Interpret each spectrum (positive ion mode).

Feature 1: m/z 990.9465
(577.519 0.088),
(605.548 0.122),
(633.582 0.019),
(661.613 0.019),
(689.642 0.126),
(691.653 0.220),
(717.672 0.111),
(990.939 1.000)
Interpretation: The ion is C63H124NO6+. Likely class: Glycerolipids. (p = 1.00). It comes off at 712 s.
Annotated peaks: m/z 990.939 precursor; m/z 717.672 C47H89O4+; m/z 689.642 C45H85O4+; m/z 661.613 C43H81O4+; m/z 633.582 C41H77O4+; m/z 605.548 C39H73O4+; m/z 577.519 C37H69O4+

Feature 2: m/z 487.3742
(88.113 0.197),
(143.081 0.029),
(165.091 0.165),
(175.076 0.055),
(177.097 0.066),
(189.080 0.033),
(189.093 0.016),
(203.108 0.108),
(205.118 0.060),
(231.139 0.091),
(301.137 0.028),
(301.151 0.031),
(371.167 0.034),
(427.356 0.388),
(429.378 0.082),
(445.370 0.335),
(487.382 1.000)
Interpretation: Neutral losses: C2H4O2 to 427.356. Small ions: 143.081 C6H11N2O2+. It comes off at 683 s.

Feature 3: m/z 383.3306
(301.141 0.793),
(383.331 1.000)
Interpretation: Ion formula probably C27H43O+. The call may need more than this one scan. It comes off at 678 s.

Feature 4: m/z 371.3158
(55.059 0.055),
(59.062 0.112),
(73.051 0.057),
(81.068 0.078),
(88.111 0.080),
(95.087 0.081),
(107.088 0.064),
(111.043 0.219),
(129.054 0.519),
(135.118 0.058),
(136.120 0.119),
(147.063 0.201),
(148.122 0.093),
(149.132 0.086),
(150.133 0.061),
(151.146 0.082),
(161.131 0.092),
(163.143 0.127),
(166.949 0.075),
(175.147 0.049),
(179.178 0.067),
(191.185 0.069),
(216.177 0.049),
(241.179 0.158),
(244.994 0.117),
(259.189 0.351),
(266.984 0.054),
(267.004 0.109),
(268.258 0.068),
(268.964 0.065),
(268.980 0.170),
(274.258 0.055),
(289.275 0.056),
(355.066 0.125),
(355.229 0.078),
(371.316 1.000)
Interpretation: Ion formula probably C22H43O4+. It comes off at 691 s.

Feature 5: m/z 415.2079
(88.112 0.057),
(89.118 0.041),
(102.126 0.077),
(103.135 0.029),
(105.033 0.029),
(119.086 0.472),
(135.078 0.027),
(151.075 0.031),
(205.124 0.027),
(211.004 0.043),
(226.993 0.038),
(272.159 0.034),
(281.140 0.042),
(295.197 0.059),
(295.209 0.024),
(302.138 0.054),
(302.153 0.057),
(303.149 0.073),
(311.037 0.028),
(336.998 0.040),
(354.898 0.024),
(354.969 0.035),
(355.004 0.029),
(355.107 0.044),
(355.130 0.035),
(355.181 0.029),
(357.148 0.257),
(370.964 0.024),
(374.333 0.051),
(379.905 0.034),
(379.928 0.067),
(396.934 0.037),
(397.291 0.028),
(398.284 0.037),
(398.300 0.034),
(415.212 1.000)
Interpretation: Small ions: 119.086 C9H11+, 88.112 C5H14N+. It comes off at 720 s.

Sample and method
This injection: run type: pooled QC; method: positive mode QTOF lipidomics
Project: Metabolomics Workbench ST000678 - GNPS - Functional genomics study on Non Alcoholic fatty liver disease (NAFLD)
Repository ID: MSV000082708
